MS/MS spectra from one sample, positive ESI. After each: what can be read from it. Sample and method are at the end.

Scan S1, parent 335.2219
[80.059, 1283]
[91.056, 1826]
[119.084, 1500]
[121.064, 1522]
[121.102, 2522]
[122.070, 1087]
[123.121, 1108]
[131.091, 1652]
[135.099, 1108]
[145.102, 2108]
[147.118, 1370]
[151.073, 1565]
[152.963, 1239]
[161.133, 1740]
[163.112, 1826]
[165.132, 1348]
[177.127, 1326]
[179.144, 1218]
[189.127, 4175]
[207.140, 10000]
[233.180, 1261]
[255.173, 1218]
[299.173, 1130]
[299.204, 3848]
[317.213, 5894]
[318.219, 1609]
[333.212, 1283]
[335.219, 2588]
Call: C20H31O4+; most likely C20H30O4 as [M+H]+. No structure assigned. Elutes at 358 s.

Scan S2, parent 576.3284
[86.098, 922]
[87.098, 438]
[104.107, 4092] (C5H14NO+)
[105.111, 603]
[125.000, 1242] (C2H6O4P+)
[139.077, 347]
[161.095, 365]
[177.160, 420]
[184.073, 10000] (C5H15NO4P+)
[185.078, 758]
[243.218, 420]
[248.100, 365]
[260.949, 438]
[290.942, 502]
[317.028, 356]
[392.816, 365]
[397.132, 347]
[436.227, 621]
[481.208, 521]
[489.259, 347]
[523.027, 347]
[540.311, 786] (C28H47NO7P+)
[542.323, 447]
[558.320, 3232] (C28H49NO8P+)
[559.330, 895]
[560.339, 904]
[574.302, 621]
[576.333, 3625] (precursor)
Call: A weak lead: LPC 20:4;O2, C28H50NO9P, [M+H]+. Elutes at 358 s.

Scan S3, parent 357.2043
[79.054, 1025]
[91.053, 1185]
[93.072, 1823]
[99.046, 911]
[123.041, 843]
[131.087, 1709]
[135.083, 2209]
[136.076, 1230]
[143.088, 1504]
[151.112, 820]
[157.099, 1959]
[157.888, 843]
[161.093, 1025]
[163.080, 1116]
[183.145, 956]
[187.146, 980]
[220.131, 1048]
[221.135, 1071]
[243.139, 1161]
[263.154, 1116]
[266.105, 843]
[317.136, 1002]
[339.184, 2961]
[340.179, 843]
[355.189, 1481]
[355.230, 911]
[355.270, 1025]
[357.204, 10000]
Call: Ion formula probably C20H30NaO4+. A better scan would help confirm this. Elutes at 358 s.

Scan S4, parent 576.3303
[86.097, 505] (C5H12N+)
[104.107, 5654] (C5H14NO+)
[105.109, 693]
[124.998, 1599]
[129.077, 351]
[166.064, 582] (C5H13NO3P+)
[184.074, 10000] (C5H15NO4P+)
[185.077, 565]
[185.139, 359]
[187.105, 359]
[190.887, 445]
[214.909, 410]
[217.126, 505]
[225.137, 334]
[296.067, 334]
[389.157, 445]
[438.215, 428]
[443.768, 453]
[470.263, 342]
[480.132, 488]
[540.314, 505]
[554.046, 342]
[558.317, 2378]
[559.331, 479]
[560.341, 402]
[561.344, 761]
[574.319, 1840]
[576.331, 6431] (precursor)
Call: C28H51NO9P+; most likely C28H50NO9P as [M+H]+. No structure assigned. Elutes at 359 s.

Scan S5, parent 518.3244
[95.087, 812]
[122.098, 729]
[125.001, 917] (C2H6O4P+)
[140.075, 687]
[153.051, 1104]
[179.108, 896]
[184.073, 10000] (C5H15NO4P+)
[185.070, 792]
[203.168, 917]
[223.081, 1208]
[243.177, 833]
[245.078, 979] (C7H18O7P+)
[250.947, 792]
[252.971, 687]
[257.106, 917]
[278.919, 687]
[294.941, 709]
[384.926, 729]
[394.191, 729]
[396.049, 1000]
[402.176, 729]
[404.216, 709]
[425.069, 792]
[498.259, 1312]
[515.322, 709]
[516.239, 1208]
[516.317, 1312]
[518.322, 3501]
Call: A weak lead: LPC 18:3, C26H48NO7P, [M+H]+. Elutes at 360 s.

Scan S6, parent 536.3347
[86.096, 350]
[104.108, 317]
[125.001, 672] (C2H6O4P+)
[184.074, 10000] (C5H15NO4P+)
[185.079, 547]
[500.315, 214]
[516.313, 222]
[518.325, 7344] (C26H49NO7P+)
[519.330, 2087]
[520.332, 298]
[534.312, 211]
[536.333, 504] (precursor)
Call: C26H51NO8P+; most likely C26H50NO8P as [M+H]+. No structure assigned. Likely class: Glycerophospholipids. Elutes at 361 s.

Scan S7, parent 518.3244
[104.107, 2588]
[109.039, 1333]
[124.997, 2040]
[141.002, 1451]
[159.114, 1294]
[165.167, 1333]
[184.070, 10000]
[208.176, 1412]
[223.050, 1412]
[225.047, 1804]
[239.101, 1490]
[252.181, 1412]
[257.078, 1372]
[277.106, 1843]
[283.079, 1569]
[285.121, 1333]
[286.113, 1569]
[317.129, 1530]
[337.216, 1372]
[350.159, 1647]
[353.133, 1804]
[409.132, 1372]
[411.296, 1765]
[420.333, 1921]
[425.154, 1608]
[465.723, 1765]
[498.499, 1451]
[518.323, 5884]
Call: Ion formula probably C26H49NO7P+. A better scan would help confirm this. Elutes at 362 s.

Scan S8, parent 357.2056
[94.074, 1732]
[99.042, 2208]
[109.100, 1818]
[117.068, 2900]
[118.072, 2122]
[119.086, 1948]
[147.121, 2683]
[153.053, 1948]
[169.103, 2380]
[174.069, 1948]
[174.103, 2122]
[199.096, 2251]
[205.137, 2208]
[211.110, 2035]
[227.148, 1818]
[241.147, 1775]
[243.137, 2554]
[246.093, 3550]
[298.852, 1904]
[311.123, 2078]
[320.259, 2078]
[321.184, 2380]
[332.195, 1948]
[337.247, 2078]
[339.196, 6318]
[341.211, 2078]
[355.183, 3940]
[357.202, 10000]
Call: Ion formula probably C20H30NaO4+. A better scan would help confirm this. Elutes at 363 s.

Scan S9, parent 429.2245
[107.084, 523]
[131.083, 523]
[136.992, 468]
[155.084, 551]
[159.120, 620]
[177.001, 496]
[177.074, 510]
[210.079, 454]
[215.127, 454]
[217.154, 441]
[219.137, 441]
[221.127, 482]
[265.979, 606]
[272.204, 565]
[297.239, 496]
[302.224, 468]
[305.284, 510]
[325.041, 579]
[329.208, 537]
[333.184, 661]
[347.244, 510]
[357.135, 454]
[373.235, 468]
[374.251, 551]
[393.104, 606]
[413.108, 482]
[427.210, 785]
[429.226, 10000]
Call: Ion formula probably C23H34NaO6+. Elutes at 363 s.

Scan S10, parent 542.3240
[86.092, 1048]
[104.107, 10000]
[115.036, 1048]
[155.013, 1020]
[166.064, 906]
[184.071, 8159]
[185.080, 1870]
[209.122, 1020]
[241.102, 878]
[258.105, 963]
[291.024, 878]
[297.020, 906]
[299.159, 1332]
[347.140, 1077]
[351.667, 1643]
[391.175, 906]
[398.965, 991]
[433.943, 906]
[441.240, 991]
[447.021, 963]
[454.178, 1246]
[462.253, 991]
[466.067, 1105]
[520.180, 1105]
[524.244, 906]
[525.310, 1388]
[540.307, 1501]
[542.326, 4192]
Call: A weak lead: LPC 20:5, C28H48NO7P, [M+H]+. Elutes at 363 s.

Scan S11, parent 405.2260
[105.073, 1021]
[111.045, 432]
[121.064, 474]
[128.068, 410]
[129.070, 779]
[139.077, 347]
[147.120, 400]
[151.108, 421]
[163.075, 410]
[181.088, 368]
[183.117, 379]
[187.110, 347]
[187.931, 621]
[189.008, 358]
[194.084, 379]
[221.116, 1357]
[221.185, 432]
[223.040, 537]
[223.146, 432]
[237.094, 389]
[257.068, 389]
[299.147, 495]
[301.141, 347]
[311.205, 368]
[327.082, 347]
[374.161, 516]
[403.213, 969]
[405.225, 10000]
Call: Ion formula probably C21H34NaO6+. A better scan would help confirm this. Elutes at 364 s.

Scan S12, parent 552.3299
[86.097, 1556] (C5H12N+)
[93.069, 896] (C7H9+)
[104.106, 1721]
[124.999, 4622] (C2H6O4P+)
[162.078, 1203]
[184.075, 10000] (C5H15NO4P+)
[185.086, 1038]
[189.164, 873] (C14H21+)
[203.180, 802] (C15H23+)
[217.071, 896] (C9H13O6+)
[225.108, 825]
[263.104, 1392] (C11H20O5P+)
[281.078, 825]
[301.122, 944]
[312.121, 1486] (C11H23NO7P+)
[340.983, 1085]
[349.416, 873]
[373.264, 920]
[396.926, 920]
[409.226, 896]
[489.132, 873]
[498.491, 896]
[500.342, 1108]
[518.329, 6533]
[519.331, 3254]
[520.317, 1462]
[526.995, 1179]
[552.335, 2595] (precursor)
Call: Ion formula probably C26H51NO9P+. Elutes at 364 s.

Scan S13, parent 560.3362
[104.107, 2656] (C5H14NO+)
[125.001, 487] (C2H6O4P+)
[146.984, 459] (C4H4O4P+)
[184.074, 10000] (C5H15NO4P+)
[185.080, 742]
[335.254, 213]
[499.242, 1091]
[500.236, 272]
[524.321, 354]
[540.310, 2439]
[541.310, 742]
[542.266, 293]
[542.326, 4109] (C28H49NO7P+)
[543.328, 1243]
[558.317, 2722]
Call: A weak lead: LPC 20:4;O, C28H50NO8P, [M+H]+. Elutes at 365 s.

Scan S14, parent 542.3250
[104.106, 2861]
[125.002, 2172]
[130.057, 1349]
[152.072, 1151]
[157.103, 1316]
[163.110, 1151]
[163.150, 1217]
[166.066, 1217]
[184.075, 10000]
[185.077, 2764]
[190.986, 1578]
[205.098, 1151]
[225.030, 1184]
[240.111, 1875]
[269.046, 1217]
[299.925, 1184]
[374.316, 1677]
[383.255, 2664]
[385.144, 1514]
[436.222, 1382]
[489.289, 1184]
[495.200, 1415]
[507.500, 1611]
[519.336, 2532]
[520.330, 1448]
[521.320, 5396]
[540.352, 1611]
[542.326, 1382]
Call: The ion is C28H49NO7P+. A better scan would help confirm this. Elutes at 365 s.

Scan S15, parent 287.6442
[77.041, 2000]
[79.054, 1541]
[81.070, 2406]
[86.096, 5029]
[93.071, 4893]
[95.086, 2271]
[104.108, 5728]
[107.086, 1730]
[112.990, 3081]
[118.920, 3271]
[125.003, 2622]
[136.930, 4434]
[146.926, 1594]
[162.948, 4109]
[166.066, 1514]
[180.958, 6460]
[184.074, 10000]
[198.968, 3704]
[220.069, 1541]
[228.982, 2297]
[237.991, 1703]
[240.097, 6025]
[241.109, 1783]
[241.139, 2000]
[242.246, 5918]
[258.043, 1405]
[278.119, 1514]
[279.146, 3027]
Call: Low-mass fragments fit 81.070 C6H9+, 79.054 C6H7+. Elutes at 366 s.

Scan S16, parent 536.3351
[86.097, 334]
[104.107, 2269] (C5H14NO+)
[125.000, 519] (C2H6O4P+)
[184.073, 5918] (C5H15NO4P+)
[185.077, 355]
[500.313, 240]
[518.325, 10000] (C26H49NO7P+)
[519.328, 2649]
[520.330, 438]
[536.335, 582] (precursor)
Call: C26H51NO8P+; most likely C26H50NO8P as [M+H]+. No structure assigned. Likely class: Glycerophospholipids. Elutes at 368 s.

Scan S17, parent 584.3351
[86.098, 557]
[104.107, 1423] (C5H14NO+)
[105.120, 204]
[125.001, 1100] (C2H6O4P+)
[131.088, 208]
[184.074, 10000] (C5H15NO4P+)
[185.076, 926]
[196.104, 255]
[237.100, 268]
[254.147, 221]
[297.122, 1597]
[298.128, 352]
[399.244, 676]
[506.227, 217]
[523.241, 293]
[548.326, 289]
[566.328, 3174]
[567.326, 1530]
[568.321, 306]
[582.311, 867]
[584.336, 561] (precursor)
Call: The ion is C30H51NO8P+. Likely class: Glycerophospholipids. A better scan would help confirm this. Elutes at 368 s.

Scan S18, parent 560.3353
[86.098, 458]
[104.107, 1489] (C5H14NO+)
[125.000, 541] (C2H6O4P+)
[184.074, 10000] (C5H15NO4P+)
[185.077, 712]
[499.241, 432]
[540.309, 1931]
[541.311, 433]
[542.323, 2949]
[543.329, 1155]
[544.326, 224]
[558.318, 662]
[560.338, 215] (precursor)
Call: C28H51NO8P+; most likely C28H50NO8P as [M+H]+. No structure assigned. Likely class: Glycerophospholipids. Elutes at 369 s.

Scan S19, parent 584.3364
[86.097, 793] (C5H12N+)
[91.053, 388]
[104.107, 2637] (C5H14NO+)
[125.000, 1083] (C2H6O4P+)
[182.097, 314]
[184.073, 10000] (C5H15NO4P+)
[185.077, 670]
[193.029, 397]
[209.108, 876]
[237.106, 603]
[269.117, 347]
[275.113, 339]
[285.118, 554]
[297.121, 2869]
[335.145, 347]
[375.198, 372]
[399.246, 413]
[472.205, 322]
[494.186, 306]
[507.270, 512]
[523.242, 554]
[540.329, 405]
[547.013, 413]
[564.310, 628]
[566.321, 4941]
[567.330, 1760]
[568.340, 512]
[582.312, 1099]
Call: C30H51NO8P+; most likely C30H50NO8P as [M+H]+. No structure assigned. Likely class: Glycerophospholipids. Elutes at 369 s.

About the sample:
Species: Homo sapiens
MS platform: maXis 4G
Preparation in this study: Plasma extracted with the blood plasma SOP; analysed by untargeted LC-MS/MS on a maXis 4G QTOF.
Material: blood plasma
Clinical group: healthy
Dataset: Nobel twin study blood plasma
Tags: blood, serum, twins, NAFLD, Cirrhosis
